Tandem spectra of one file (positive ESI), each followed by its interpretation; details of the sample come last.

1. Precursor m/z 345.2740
183.174:5 <C12H23O+ (C6H14N2O3 lost)>|226.216:14 <C14H28NO+ (C4H9NO3 lost)>|240.232:100 <C15H30NO+ (C3H7NO3 lost)>|241.235:18|242.238:3
Call: Tentative composition C18H37N2O4+. RT 5.9 min.

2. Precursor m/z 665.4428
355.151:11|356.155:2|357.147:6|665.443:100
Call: Tentative composition C34H65O12+. This ion alone may not settle the call. RT 7.5 min.

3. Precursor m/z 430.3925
297.278:2|311.298:100 <C20H39O2+ (C5H13NO2 lost)>|311.875:8|312.299:85|313.301:8|430.391:26 <C25H52NO4+ (precursor)>
Call: [M]+ of C25H52NO4; a weak lead is bis(2-hydroxyethyl)-methyl-(2-octadecanoyloxyethyl)azanium, CCCCCCCCCCCCCCCCCC(=O)OCC[N+](C)(CCO)CCO or something close to it. RT 8.2 min.
Structure candidates, most likely first: bis(2-hydroxyethyl)-methyl-(2-octadecanoyloxyethyl)azanium, CCCCCCCCCCCCCCCCCC(=O)OCC[N+](C)(CCO)CCO as [M]+, p=0.61; 2-(2-prop-2-enoxyethoxy)ethyl octadecanoate, C=CCOCCOCCOC(=O)CCCCCCCCCCCCCCCCC as [M+NH4]+, p=0.04; 2-[2-[2-(methylamino)ethoxy]ethoxy]ethyl octadecanoate, CCCCCCCCCCCCCCCCCC(=O)OCCOCCOCCNC as [M+H]+, p=0.03; other, p=0.32

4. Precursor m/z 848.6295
117.090:18 <C6H13O2+>|133.086:100 <C6H13O3+>|177.112:58 <C8H17O4+>|197.227:20 <C14H29+>|221.138:27 <C10H21O5+>|285.278:24 <C18H37O2+>|329.304:27 <C20H41O3+>|831.607:20 <C42H87O15+ (NH3 lost)>|832.604:16 <C41H86NO15+ (CH4 lost)>|848.630:88 <C42H90NO15+ (precursor)>
Call: [M+NH4]+ of C42H86O15; a weak lead is CCCCCCCCCCCCCCOCCOCCOCCOCCOCCOCCOCCOCCOCCOCCOCCOCCOCCOCCO or something close to it. Class: Organooxygen compounds. RT 9.2 min.
Structure candidates for C42H86O15 [M+NH4]+, most likely first: CCCCCCCCCCCCCCOCCOCCOCCOCCOCCOCCOCCOCCOCCOCCOCCOCCOCCOCCO, p=0.38; other, p=0.62

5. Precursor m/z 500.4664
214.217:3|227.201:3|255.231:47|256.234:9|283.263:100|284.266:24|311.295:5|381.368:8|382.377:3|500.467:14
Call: Formula candidates: C30H62NO4+ (score 0.50, explains 71%). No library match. RT 9.9 min.

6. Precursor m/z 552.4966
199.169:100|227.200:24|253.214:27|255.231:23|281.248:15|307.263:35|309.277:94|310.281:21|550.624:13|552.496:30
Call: Formula candidates: C34H66NO4+ (score 0.56, explains 73%). Assuming C34H66NO4+: fragment formulas: 309.277 C20H37O2+, 307.263 C20H35O2+, 281.248 C18H33O2+, 255.231 C16H31O2+, 253.214 C16H29O2+, 227.200 C14H27O2+, 199.169 C12H23O2+. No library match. RT 10.2 min.

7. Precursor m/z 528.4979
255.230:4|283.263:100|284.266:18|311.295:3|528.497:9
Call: Formula candidates: C32H66NO4+ (score 0.57, explains 74%). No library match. RT 10.4 min.

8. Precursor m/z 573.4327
255.229:3 <C16H31O2+>|311.297:4 <C20H39O2+>|573.431:100 <C30H62NaO8+ (precursor)>
Call: Ion C30H62NaO8+, likely [M+Na]+ of C30H62O8; structure open. This ion alone may not settle the call. RT 10.5 min.

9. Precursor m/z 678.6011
283.263:68|307.262:40 <C20H35O2+>|309.279:100 <C20H37O2+>|310.282:24|311.293:17 <C20H39O2+>|323.257:43 <C20H35O3+>|325.273:27 <C20H37O3+>|675.497:13|676.505:13|678.601:54 <C42H80NO5+ (precursor)>
Call: Ion C42H80NO5+, likely [M+NH4]+ of C42H76O5; structure open. RT 10.5 min.

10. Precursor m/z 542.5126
269.246:22 <C17H33O2+>|270.249:3|283.262:6|297.279:100 <C19H37O2+>|298.281:21|311.292:6 <C20H39O2+>|312.302:3|325.310:4 <C21H41O2+>|540.533:14|542.514:12 <C33H68NO4+ (precursor)>
Call: Tentative composition C33H68NO4+. RT 10.7 min.
Structure candidates for C33H64O4 [M+NH4]+, most likely first: [(2S)-2-tetradecanoyloxypropyl] hexadecanoate, CCCCCCCCCCCCCCCC(=O)OCC(C)OC(=O)CCCCCCCCCCCCC, p=0.16; 2-tetradecanoyloxypentyl tetradecanoate, CCCCCCCCCCCCCC(=O)OCC(CCC)OC(=O)CCCCCCCCCCCCC, p=0.06; other, p=0.78

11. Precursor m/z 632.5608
107.085:2|281.248:14 <C18H33O2+>|282.249:3|283.263:100|284.266:16|305.247:41 <C20H33O2+>|306.251:8|307.263:11 <C20H35O2+>|309.277:4 <C20H37O2+>|632.560:26 <C40H74NO4+ (precursor)>
Call: Tentative composition C40H74NO4+. This ion alone may not settle the call. RT 10.8 min.

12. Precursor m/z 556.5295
283.263:30|284.266:6|311.295:100 <C20H39O2+>|312.297:18|313.300:2|556.529:12 <C34H70NO4+ (precursor)>
Call: Tentative composition C34H70NO4+. RT 10.9 min.

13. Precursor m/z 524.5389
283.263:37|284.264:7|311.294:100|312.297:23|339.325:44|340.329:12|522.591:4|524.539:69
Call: Formula candidates: C34H70NO2+ (score 0.43, explains 64%). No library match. RT 10.9 min.

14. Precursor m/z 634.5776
281.248:39 <C18H33O2+>|282.250:7|283.264:100|284.267:16|307.263:57 <C20H35O2+>|308.266:10|309.279:35 <C20H37O2+>|310.281:6|634.577:42 <C40H76NO4+ (precursor)>
Call: Ion C40H76NO4+, likely [M]+ of C40H76NO4; structure open. RT 11.0 min.
Structure candidates for C40H76NO4 [M]+, most likely first: CCCCCC=CCC=CCCCCCCCC(=O)OCC[N+](C)(C)CCOC(=O)CCCCCCCCCCCCCCC (in silico), p=0.20; other, p=0.80

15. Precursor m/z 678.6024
281.247:32 <C18H33O2+>|283.263:41|295.263:70 <C19H35O2+>|296.266:16|297.279:32 <C19H37O2+>|307.263:47 <C20H35O2+>|309.279:100 <C20H37O2+>|310.282:20|311.293:20 <C20H39O2+>|678.602:74 <C42H80NO5+ (precursor)>
Call: Tentative composition C42H80NO5+. RT 11.0 min.
Structure candidates for C42H79NO5 [M+H]+, most likely first: CCCCCCCCC=CCCCCCCCC(=O)OCCN(CCO)CCOC(=O)CCCCCCCC=CCCCCCCCC, p=0.20; other, p=0.80

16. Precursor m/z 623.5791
269.248:100 <C17H33O2+>|270.250:18|281.247:19 <C18H33O2+>|283.263:74|284.266:14|295.263:54 <C19H35O2+>|297.279:23 <C19H37O2+>|309.279:91 <C20H37O2+>|310.282:17|623.578:27 <C38H75N2O4+ (precursor)>
Call: Tentative composition C38H75N2O4+. This ion alone may not settle the call. RT 11.0 min.

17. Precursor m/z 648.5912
269.246:15 <C17H33O2+>|283.262:27|295.263:78 <C19H35O2+>|296.267:17|297.279:92 <C19H37O2+>|298.282:16|307.263:63 <C20H35O2+>|309.278:100 <C20H37O2+>|310.282:16|648.591:63 <C41H78NO4+ (precursor)>
Call: Tentative composition C41H78NO4+. This ion alone may not settle the call. RT 11.1 min.

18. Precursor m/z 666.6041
281.247:17 <C18H33O2+>|283.266:100|283.816:6|284.267:52|285.270:5|309.281:99 <C20H37O2+>|309.857:4|310.283:58|311.293:23 <C20H39O2+>|666.604:65 <C41H80NO5+ (precursor)>
Call: Ion C41H80NO5+, likely [M]+ of C41H80NO5; structure open. RT 11.1 min.
Structure candidates for C41H80NO5 [M]+, most likely first: CCCCCCCCC=CCCCCCCCC(=O)OCC[N+](C)(CCO)CCOC(=O)CCCCCCCCCCCCCCC (in silico), p=0.20; other, p=0.80

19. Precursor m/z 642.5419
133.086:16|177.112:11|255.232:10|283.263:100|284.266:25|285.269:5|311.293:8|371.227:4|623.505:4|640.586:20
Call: Tentative composition C34H74NO9+. The selected precursor is its M+2 isotope peak. RT 11.2 min.

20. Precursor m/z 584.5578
227.202:6 <C14H27O2+>|255.231:41 <C16H31O2+>|283.264:60|284.265:20|309.278:7 <C20H37O2+>|311.295:100 <C20H39O2+>|312.298:26|339.327:9 <C22H43O2+>|582.544:14|584.557:14 <C36H74NO4+ (precursor)>
Call: Ion C36H74NO4+, likely [M+NH4]+ of C36H70O4; structure open. RT 11.3 min.

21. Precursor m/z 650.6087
283.263:16|295.263:31 <C19H35O2+>|297.279:100 <C19H37O2+>|298.282:19|309.279:89 <C20H37O2+>|310.282:16|311.294:36 <C20H39O2+>|312.298:6|323.294:6 <C21H39O2+>|650.607:50 <C41H80NO4+ (precursor)>
Call: Tentative composition C41H80NO4+. This ion alone may not settle the call. RT 11.5 min.

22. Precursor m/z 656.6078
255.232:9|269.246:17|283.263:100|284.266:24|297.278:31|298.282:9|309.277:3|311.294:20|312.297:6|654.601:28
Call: Tentative composition C40H80NO5+. RT 11.6 min.

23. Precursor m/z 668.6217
283.265:100|283.815:4|284.267:42|285.268:4|297.279:5 <C19H37O2+>|311.296:99 <C20H39O2+>|311.873:4|312.298:43|313.301:4|668.619:54 <C41H82NO5+ (precursor)>
Call: Tentative composition C41H82NO5+. RT 11.6 min.

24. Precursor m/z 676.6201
283.262:61|295.262:15 <C19H35O2+>|297.278:44 <C19H37O2+>|307.262:9 <C20H35O2+>|309.278:100 <C20H37O2+>|310.281:9|311.292:30 <C20H39O2+>|323.295:24 <C21H39O2+>|325.309:12 <C21H41O2+>|676.620:18 <C43H82NO4+ (precursor)>
Call: Tentative composition C43H82NO4+. This ion alone may not settle the call. RT 11.6 min.

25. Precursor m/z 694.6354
283.263:4|297.278:2|309.280:96 <C20H37O2+>|310.283:19|311.295:100 <C20H39O2+>|312.298:21|313.300:2|337.309:4|694.635:47 <C43H84NO5+ (precursor)>
Call: Tentative composition C43H84NO5+. RT 11.6 min.

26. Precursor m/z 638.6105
283.265:99|283.815:4|284.267:40|285.269:4|309.278:2|311.296:100 <C20H39O2+>|311.874:4|312.298:47|313.301:5|638.608:57 <C40H80NO4+ (precursor)>
Call: Tentative composition C40H80NO4+. RT 11.7 min.

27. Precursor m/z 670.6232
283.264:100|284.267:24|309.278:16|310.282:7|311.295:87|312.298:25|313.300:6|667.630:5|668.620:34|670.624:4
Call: Tentative composition C41H82NO5+. RT 11.8 min.

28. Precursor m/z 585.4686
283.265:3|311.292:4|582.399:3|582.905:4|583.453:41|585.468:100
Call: Formula candidates: C41H61O2+ (score 0.23, explains 74%); C34H65O7+ (score 0.16, explains 74%); C38H65O2S+ (score 0.11, explains 74%). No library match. RT 12.1 min.

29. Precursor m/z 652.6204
283.262:9|295.261:9 <C19H35O2+>|297.278:92 <C19H37O2+>|298.282:28|299.283:5|311.293:100 <C20H39O2+>|312.298:22|325.306:7 <C21H41O2+>|650.608:6|652.619:43 <C41H82NO4+ (precursor)>
Call: Tentative composition C41H82NO4+. RT 12.5 min.

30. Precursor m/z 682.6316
283.262:90|284.265:17|297.278:14 <C19H37O2+>|298.283:4|309.284:3|311.293:100 <C20H39O2+>|312.297:27|313.300:3|679.550:3|682.630:44 <C42H84NO5+ (precursor)>
Call: Tentative composition C42H84NO5+. RT 12.5 min.
Structure candidates for C42H83NO5 [M+H]+, most likely first: CCCCCCCCCCCCCCCCCC(=O)OCCN(CCO)CCOC(=O)CCCCCCCCCCCCCCCCC, p=0.30; other, p=0.70

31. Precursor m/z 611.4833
255.232:6 <C16H31O2+>|283.263:19|284.267:5|309.279:8|311.294:6 <C20H39O2+>|312.296:4|609.468:8|611.485:100 <C34H68NaO7+ (precursor)>
Call: Tentative composition C34H68NaO7+. RT 12.6 min.
Structure candidates for C34H68O7 [M+Na]+, most likely first: CCCCCCCCCCCCCCCC(=O)OCCOCCOCCOCCOCCOCCCCCCCC, p=0.18; CCCCCCCCCCCCCCCCCC(=O)OCCOCCOCCOCCOCCOCCCCCC, p=0.12; other, p=0.70

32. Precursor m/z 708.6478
124.086:7|227.201:13 <C14H27O2+>|309.278:100 <C20H37O2+>|310.281:21|311.293:99 <C20H39O2+>|312.296:25|313.297:7|325.307:7 <C21H41O2+>|586.437:7|708.645:35 <C44H86NO5+ (precursor)>
Call: Tentative composition C44H86NO5+. RT 12.8 min.

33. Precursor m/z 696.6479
283.261:5|297.278:16 <C19H37O2+>|309.278:11 <C20H37O2+>|311.294:100 <C20H39O2+>|312.296:20|339.329:6 <C22H43O2+>|694.627:5|696.648:20 <C43H86NO5+ (precursor)>
Call: Tentative composition C43H86NO5+. RT 13.2 min.
Structure candidates for C43H86NO5 [M]+, most likely first: 2-hydroxyethyl-methyl-bis(2-octadecanoyloxyethyl)azanium, CCCCCCCCCCCCCCCCCC(=O)OCC[N+](C)(CCO)CCOC(=O)CCCCCCCCCCCCCCCCC, p=0.29; other, p=0.71

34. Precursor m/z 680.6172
283.263:22|297.280:27 <C19H37O2+>|309.279:57 <C20H37O2+>|311.293:100 <C20H39O2+>|312.295:26|323.294:27 <C21H39O2+>|325.307:20 <C21H41O2+>|398.362:21 <C24H48NO3+>|678.633:20|680.618:40 <C42H82NO5+ (precursor)>
Call: Tentative composition C42H82NO5+. RT 13.2 min.

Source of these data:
Species named by the depositors: Homo sapiens
Acquired on: maXis
Health: no asthma
Material: child mattress dust
Data set: Mattress Dust
Tags: asthma
